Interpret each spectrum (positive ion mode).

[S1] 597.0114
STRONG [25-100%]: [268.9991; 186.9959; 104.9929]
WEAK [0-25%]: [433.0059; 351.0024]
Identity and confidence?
Likely salt cluster ion: C14H21O14Na8+. Estimated probability 0.94. RT = 40 s

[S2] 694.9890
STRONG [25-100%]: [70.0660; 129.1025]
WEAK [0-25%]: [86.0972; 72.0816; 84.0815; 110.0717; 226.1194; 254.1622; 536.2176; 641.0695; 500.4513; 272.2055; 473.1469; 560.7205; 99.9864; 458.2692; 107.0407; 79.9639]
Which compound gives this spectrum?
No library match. No confident formula. Fragments with one fitting formula: 129.1025 C6H13N2O+, 110.0717 C5H8N3+, 86.0972 C5H12N+, 84.0815 C5H10N+. Commonly read as 86.0972 (leucine or isoleucine immonium), though other structures fit. RT = 42 s

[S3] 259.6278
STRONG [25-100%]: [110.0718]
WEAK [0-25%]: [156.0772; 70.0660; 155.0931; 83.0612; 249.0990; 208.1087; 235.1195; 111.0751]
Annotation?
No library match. No confident formula. RT = 38 s

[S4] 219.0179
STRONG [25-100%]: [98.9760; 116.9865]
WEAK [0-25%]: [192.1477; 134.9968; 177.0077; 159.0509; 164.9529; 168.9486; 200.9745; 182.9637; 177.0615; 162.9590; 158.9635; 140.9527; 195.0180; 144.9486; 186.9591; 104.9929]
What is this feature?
Likely inorganic or metal-containing ion. Estimated probability 0.80. RT = 42 s

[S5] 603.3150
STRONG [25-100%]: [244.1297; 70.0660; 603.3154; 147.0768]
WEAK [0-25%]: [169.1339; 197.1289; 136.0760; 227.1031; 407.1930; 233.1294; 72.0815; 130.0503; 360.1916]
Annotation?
[M+H]+ of C29H42N6O8; a weak lead is CC(C)C(N)C(=O)N1CCCC1C(=O)NC(Cc1ccc(O)cc1)C(=O)N1CCCC1C(=O)NC(CCC(N)=O)C(=O)O or something close to it. Likely class: Polypeptides. Estimated probability 0.53. RT = 45 s.
Peak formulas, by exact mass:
  70.0660 C4H8N+
  72.0815 C4H10N+
  130.0503 C5H8NO3+
  136.0760 C8H10NO+
  147.0768 C5H11N2O3+
  169.1339 C9H17N2O+
  197.1289 C10H17N2O2+
  227.1031 C10H15N2O4+
  233.1294 C13H17N2O2+
  244.1297 C10H18N3O4+
  407.1930 C19H27N4O6+
  603.3154 C29H43N6O8+ precursor
Chance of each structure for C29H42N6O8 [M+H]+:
  CC(C)C(N)C(=O)N1CCCC1C(=O)NC(Cc1ccc(O)cc1)C(=O)N1CCCC1C(=O)NC(CCC(N)=O)C(=O)O 46%
  none of these 54%

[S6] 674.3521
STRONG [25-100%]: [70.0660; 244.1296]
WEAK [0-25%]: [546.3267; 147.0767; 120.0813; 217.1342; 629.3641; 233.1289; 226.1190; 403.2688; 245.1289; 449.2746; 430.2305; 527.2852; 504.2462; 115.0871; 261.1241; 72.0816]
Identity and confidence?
[M+H]+ of C32H47N7O9; a weak lead is CC(N)C(=O)NC(C(=O)N1CCCC1C(=O)NC(Cc1ccc(O)cc1)C(=O)N1CCCC1C(=O)NC(CCC(N)=O)C(=O)O)C(C)C or something close to it. Likely class: Carboxylic acids and derivatives. Estimated probability 0.51. RT = 45 s.
Peak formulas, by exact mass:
  70.0660 C4H8N+
  72.0816 C4H10N+
  115.0871 C5H11N2O+
  120.0813 C8H10N+
  147.0767 C5H11N2O3+
  217.1342 C13H17N2O+
  226.1190 C10H16N3O3+
  233.1289 C13H17N2O2+
  244.1296 C10H18N3O4+
  245.1289 C14H17N2O2+
  261.1241 C14H17N2O3+
  430.2305 C18H32N5O7+
  504.2462 C24H34N5O7+
  527.2852 C23H39N6O8+
Chance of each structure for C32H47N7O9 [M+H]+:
  CC(N)C(=O)NC(C(=O)N1CCCC1C(=O)NC(Cc1ccc(O)cc1)C(=O)N1CCCC1C(=O)NC(CCC(N)=O)C(=O)O)C(C)C 32%
  none of these 68%

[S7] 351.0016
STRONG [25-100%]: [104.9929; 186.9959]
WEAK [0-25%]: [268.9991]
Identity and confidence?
Likely salt cluster ion: C8H12O8Na5+. Estimated probability 0.97. RT = 39 s

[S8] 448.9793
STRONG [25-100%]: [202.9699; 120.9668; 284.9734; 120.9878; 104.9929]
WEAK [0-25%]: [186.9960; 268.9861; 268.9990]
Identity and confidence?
Likely inorganic or metal-containing ion. Estimated probability 0.80. RT = 42 s

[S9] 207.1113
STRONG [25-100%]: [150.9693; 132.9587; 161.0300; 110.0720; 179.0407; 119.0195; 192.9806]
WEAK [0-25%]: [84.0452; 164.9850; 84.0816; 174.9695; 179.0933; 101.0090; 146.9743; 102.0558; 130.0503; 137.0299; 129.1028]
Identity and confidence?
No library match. No confident formula. Fragments with one fitting formula: 129.1028 C6H13N2O+. RT = 37 s

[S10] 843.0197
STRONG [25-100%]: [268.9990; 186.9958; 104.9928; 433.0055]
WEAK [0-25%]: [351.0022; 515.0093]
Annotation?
Likely salt cluster ion: C20H30O20Na11+. Estimated probability 0.67. RT = 41 s

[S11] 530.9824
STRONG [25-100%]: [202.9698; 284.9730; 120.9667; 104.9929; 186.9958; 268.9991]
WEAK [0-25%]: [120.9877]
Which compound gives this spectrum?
Likely inorganic or metal-containing ion. Estimated probability 0.80. RT = 41 s

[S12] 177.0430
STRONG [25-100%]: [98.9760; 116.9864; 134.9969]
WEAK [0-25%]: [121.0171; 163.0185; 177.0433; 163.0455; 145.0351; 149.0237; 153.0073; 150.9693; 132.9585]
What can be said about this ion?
Likely calcium adduct ion: CaC5H13O4+. Estimated probability 0.96. RT = 36 s

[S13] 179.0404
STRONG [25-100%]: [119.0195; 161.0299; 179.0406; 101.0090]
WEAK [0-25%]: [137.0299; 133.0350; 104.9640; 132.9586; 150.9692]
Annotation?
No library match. No confident formula. Mass differences fit H2O to 161.0299, C2H2O to 137.0299, CH2O2 to 133.0350, C2H4O2 to 119.0195. RT = 36 s

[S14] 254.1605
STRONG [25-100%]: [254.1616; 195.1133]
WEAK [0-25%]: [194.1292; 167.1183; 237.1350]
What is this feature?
[M+H]+ of C11H19N5O2; a weak lead is Verpacamide A, NC(N)=NCCCC1NC(=O)C2CCCN2C1=O or something close to it. Likely class: Carboxylic acids and derivatives. Estimated probability 0.60. RT = 44 s.
Peak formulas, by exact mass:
  167.1183 C9H15N2O+ (C2H5N3O lost)
  194.1292 C10H16N3O+ (CH4N2O lost)
  195.1133 C10H15N2O2+ (CH5N3 lost)
  237.1350 C11H17N4O2+ (NH3 lost)
  254.1616 C11H20N5O2+ precursor
Chance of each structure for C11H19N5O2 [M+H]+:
  Verpacamide A, NC(N)=NCCCC1NC(=O)C2CCCN2C1=O 60%
  none of these 40%

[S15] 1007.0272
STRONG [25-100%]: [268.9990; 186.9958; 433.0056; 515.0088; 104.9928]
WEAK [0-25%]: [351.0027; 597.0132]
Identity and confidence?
Likely salt cluster ion: C24H36O24Na13+. Estimated probability 0.54. RT = 42 s

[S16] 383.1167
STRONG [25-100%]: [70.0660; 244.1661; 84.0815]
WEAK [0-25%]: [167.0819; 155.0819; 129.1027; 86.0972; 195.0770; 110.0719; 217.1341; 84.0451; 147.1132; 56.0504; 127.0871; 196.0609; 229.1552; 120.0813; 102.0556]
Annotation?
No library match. No confident formula. Fragments with one fitting formula: 167.0819 C8H11N2O2+, 155.0819 C7H11N2O2+, 147.1132 C6H15N2O2+, 129.1027 C6H13N2O+, 127.0871 C6H11N2O+, 120.0813 C8H10N+, 110.0719 C5H8N3+, 102.0556 C4H8NO2+, 86.0972 C5H12N+, 84.0815 C5H10N+, 84.0451 C4H6NO+. Commonly read as 86.0972 (leucine or isoleucine immonium), 84.0815 (lysine or pipecolate immonium), though other structures fit. RT = 43 s

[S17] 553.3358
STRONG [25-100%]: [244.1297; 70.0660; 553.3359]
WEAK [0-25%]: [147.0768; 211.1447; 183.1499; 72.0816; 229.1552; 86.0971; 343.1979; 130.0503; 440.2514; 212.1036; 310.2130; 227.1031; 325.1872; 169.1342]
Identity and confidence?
[M+H]+ of C26H44N6O7; a weak lead is CC(C)CC(N)C(=O)N1CCCC1C(=O)NC(C(=O)N1CCCC1C(=O)NC(CCC(N)=O)C(=O)O)C(C)C or something close to it. Estimated probability 0.52. RT = 45 s.
Peak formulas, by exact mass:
  70.0660 C4H8N+
  72.0816 C4H10N+
  86.0971 C5H12N+
  130.0503 C5H8NO3+
  147.0768 C5H11N2O3+
  183.1499 C10H19N2O+
  211.1447 C11H19N2O2+
  212.1036 C9H14N3O3+
  227.1031 C10H15N2O4+
  229.1552 C11H21N2O3+
  244.1297 C10H18N3O4+
  310.2130 C16H28N3O3+
  325.1872 C15H25N4O4+
  343.1979 C15H27N4O5+
  440.2514 C20H34N5O6+
  553.3359 C26H45N6O7+ precursor
Chance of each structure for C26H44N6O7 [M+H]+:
  CC(C)CC(N)C(=O)N1CCCC1C(=O)NC(C(=O)N1CCCC1C(=O)NC(CCC(N)=O)C(=O)O)C(C)C 33%
  none of these 67%

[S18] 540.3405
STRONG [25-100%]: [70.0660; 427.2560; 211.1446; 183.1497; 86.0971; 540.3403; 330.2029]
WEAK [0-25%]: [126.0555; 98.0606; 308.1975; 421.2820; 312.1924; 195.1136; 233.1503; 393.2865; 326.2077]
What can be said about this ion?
[M+H]+ of C26H45N5O7; a weak lead is CCC(C)C(N)C(=O)N1CCCC1C(=O)N1CCCC1C(=O)NC(CC(C)C)C(=O)NC(C(=O)O)C(C)O or something close to it. Likely class: Polypeptides. Estimated probability 0.52. RT = 46 s.
Peak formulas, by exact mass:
  70.0660 C4H8N+
  86.0971 C5H12N+
  98.0606 C5H8NO+
  126.0555 C6H8NO2+
  183.1497 C10H19N2O+
  195.1136 C10H15N2O2+
  211.1446 C11H19N2O2+
  233.1503 C10H21N2O4+
  308.1975 C16H26N3O3+
  312.1924 C15H26N3O4+
  330.2029 C15H28N3O5+
  421.2820 C22H37N4O4+
  427.2560 C20H35N4O6+
  540.3403 C26H46N5O7+ precursor
Chance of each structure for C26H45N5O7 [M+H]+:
  CCC(C)C(N)C(=O)N1CCCC1C(=O)N1CCCC1C(=O)NC(CC(C)C)C(=O)NC(C(=O)O)C(C)O 28%
  CCC(C)C(N)C(=O)N1CCCC1C(=O)N1CCCC1C(=O)NC(C(=O)NC(C(=O)O)C(C)O)C(C)CC (in silico) 3%
  CC(C)CC(N)C(=O)N1CCCC1C(=O)N1CCCC1C(=O)NC(CC(C)C)C(=O)NC(C(=O)O)C(C)O (in silico) 3%
  none of these 66%

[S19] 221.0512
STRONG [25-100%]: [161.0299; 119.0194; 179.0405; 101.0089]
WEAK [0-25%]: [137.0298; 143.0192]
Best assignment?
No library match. No confident formula. Mass differences fit C2H2O to 179.0405, C2H4O2 to 161.0299. RT = 38 s

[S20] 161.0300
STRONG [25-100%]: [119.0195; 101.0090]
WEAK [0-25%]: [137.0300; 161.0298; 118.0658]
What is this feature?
Likely magnesium adduct ion: MgC4H9O5+. Estimated probability 0.83. RT = 37 s

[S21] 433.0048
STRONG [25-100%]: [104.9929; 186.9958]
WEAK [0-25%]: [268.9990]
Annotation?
Likely salt cluster ion: C10H15O10Na6+. Estimated probability 0.87. RT = 39 s

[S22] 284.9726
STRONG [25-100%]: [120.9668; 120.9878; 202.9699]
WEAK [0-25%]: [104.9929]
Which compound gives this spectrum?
Likely inorganic or metal-containing ion. Estimated probability 0.80. RT = 41 s

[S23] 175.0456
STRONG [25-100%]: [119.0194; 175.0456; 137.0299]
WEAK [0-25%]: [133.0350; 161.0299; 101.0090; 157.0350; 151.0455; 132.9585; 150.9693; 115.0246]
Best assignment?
Likely inorganic or metal-containing ion. A better scan would help confirm this. Estimated probability 0.78. RT = 35 s

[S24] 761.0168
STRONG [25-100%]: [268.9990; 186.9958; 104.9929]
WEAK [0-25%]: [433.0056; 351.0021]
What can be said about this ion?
Likely salt cluster ion: C18H27O18Na10+. Estimated probability 0.85. RT = 40 s

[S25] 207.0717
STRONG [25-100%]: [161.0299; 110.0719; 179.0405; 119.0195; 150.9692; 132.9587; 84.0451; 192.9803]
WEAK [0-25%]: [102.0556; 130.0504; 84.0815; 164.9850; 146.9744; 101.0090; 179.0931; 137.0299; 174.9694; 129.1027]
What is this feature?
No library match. No confident formula. Mass differences fit C2H4 to 179.0405, C2H6O to 161.0299. RT = 36 s

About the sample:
Organism: Pseudomonas donghuensis
Instrument: Q Exactive
Preparation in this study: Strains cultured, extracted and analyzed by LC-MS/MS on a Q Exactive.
Sample: strain: HYS
Dataset: Tiny Earth JGI strains Batch 1
Tags: Tiny Earth, JGI, Antibiotic Discovery
Repository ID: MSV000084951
